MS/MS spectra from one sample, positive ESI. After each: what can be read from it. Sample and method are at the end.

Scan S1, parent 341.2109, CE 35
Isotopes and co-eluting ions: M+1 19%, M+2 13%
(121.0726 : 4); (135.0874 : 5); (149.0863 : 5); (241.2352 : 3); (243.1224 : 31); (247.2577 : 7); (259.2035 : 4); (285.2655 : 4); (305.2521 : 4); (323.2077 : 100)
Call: Ion formula probably C22H29O3+. Some main peaks are unassigned, so the spectrum may be mixed. Observed at 5096 s.

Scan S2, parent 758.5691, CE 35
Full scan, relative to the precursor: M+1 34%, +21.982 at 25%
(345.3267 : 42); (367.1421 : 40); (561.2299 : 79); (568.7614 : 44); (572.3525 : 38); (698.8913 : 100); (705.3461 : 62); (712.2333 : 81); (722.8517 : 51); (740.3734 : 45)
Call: Ion formula probably C42H81NO8P+. A better scan would help confirm this. Some main peaks are unassigned, so the spectrum may be mixed. Observed at 5104 s.

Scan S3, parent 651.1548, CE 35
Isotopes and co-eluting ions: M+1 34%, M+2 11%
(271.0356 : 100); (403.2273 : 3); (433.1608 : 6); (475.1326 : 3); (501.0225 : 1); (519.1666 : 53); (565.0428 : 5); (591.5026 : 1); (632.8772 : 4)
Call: Ion formula C29H31O17+; adduct and structure open. A better scan would help confirm this. Some main peaks are unassigned, so the spectrum may be mixed. Observed at 5097 s.

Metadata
Listed for the study as a whole: Petroselinum crispum, blank sample
Mass spectrometer: LTQ-FT (Thermo Fisher Scientific)
Sample: tissue: shoot; cultivar: Paramount; treatment: greenhouse grown; organism: Petroselinum crispum
Study: LC-MS analysis of parsley
